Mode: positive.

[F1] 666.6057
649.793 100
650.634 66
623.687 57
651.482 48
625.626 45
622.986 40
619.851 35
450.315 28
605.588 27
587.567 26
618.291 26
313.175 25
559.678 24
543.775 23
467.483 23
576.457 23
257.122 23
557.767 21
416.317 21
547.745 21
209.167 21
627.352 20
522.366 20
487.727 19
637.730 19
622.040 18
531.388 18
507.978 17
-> Reads as inorganic or metal-containing ion. Elutes at 102.8 min. Collision energy 35.

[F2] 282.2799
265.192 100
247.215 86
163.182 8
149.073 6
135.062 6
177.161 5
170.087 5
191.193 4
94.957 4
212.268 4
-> Best ion formula, uncertain: C18H36NO+. A better scan would help confirm this. Much of the strong signal is not assigned to this ion. Elutes at 100.1 min. Collision energy 35.

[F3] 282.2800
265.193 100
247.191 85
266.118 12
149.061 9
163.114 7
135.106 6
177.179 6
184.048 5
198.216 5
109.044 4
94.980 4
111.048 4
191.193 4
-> Best ion formula, uncertain: C18H36NO+. A better scan would help confirm this. Much of the strong signal is not assigned to this ion. Elutes at 99.3 min. Collision energy 35.

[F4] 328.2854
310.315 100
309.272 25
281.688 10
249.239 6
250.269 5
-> Best ion formula, uncertain: C19H38NO3+. A better scan would help confirm this. Much of the strong signal is not assigned to this ion. Elutes at 99.4 min. Collision energy 35.

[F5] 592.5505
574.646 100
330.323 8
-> Reads as inorganic or metal-containing ion. Elutes at 101.1 min. Collision energy 35.

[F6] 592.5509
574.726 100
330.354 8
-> Reads as inorganic or metal-containing ion. A better scan would help confirm this. Elutes at 101.1 min. Collision energy 35.

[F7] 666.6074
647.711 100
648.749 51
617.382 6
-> Reads as inorganic or metal-containing ion. Elutes at 102.7 min. Collision energy 35.

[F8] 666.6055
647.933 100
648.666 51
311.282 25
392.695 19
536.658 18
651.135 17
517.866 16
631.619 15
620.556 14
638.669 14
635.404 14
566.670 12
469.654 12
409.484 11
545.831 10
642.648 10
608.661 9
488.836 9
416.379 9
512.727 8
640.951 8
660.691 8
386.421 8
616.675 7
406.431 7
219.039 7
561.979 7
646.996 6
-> Reads as inorganic or metal-containing ion. Elutes at 99.6 min. Collision energy 35.

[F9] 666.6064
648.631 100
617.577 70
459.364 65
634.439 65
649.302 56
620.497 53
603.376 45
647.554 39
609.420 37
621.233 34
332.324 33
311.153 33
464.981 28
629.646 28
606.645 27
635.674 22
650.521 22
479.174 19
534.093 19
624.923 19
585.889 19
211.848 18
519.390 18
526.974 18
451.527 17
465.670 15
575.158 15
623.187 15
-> Best ion formula, uncertain: C41H80NO5+. A better scan would help confirm this. Much of the strong signal is not assigned to this ion. Elutes at 103.6 min. Collision energy 35.

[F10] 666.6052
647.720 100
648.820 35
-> Reads as inorganic or metal-containing ion. Elutes at 102.6 min. Collision energy 35.

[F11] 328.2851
282.278 100 C18H36NO+ (CH2O2 lost)
310.255 54
250.268 5
-> Best ion formula, uncertain: C19H38NO3+. Elutes at 99.5 min. Collision energy 35.

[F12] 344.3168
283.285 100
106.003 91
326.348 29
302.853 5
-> Best ion formula, uncertain: C20H42NO3+. A better scan would help confirm this. Much of the strong signal is not assigned to this ion. Elutes at 100.5 min. Collision energy 35.

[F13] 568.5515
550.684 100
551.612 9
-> Reads as inorganic or metal-containing ion. Elutes at 104.2 min. Collision energy 35.

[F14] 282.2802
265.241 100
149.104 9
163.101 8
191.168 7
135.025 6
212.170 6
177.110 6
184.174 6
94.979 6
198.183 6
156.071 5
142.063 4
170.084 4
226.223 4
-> Best ion formula, uncertain: C18H36NO+. A better scan would help confirm this. Elutes at 104.6 min. Collision energy 35.

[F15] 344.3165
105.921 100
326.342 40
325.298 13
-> Ion formula C20H42NO3+; adduct and structure open. A better scan would help confirm this. Much of the strong signal is not assigned to this ion. Elutes at 100.5 min. Collision energy 35.

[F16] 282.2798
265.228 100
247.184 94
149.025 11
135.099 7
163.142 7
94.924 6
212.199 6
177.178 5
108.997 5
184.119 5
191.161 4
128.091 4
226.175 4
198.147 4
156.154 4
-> Best ion formula, uncertain: C18H36NO+. A better scan would help confirm this. Much of the strong signal is not assigned to this ion. Elutes at 100.2 min. Collision energy 35.

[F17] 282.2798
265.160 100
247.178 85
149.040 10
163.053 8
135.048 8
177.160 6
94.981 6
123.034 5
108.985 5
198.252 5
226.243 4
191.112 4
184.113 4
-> Best ion formula, uncertain: C18H36NO+. A better scan would help confirm this. Much of the strong signal is not assigned to this ion. Elutes at 99.7 min. Collision energy 35.

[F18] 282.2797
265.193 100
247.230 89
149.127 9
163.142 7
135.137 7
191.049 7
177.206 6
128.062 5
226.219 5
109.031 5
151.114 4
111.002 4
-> Best ion formula, uncertain: C18H36NO+. A better scan would help confirm this. Much of the strong signal is not assigned to this ion. Elutes at 99.7 min. Collision energy 35.

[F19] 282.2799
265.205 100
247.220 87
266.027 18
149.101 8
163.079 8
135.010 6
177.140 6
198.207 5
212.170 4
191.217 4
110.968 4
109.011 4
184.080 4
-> Best ion formula, uncertain: C18H36NO+. A better scan would help confirm this. Much of the strong signal is not assigned to this ion. Elutes at 99.2 min. Collision energy 35.

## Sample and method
Instrument: LTQ-FT (Thermo Fisher Scientific)
Sample metadata: blank injection
Title: LC-MS analysis of parsley
Accession: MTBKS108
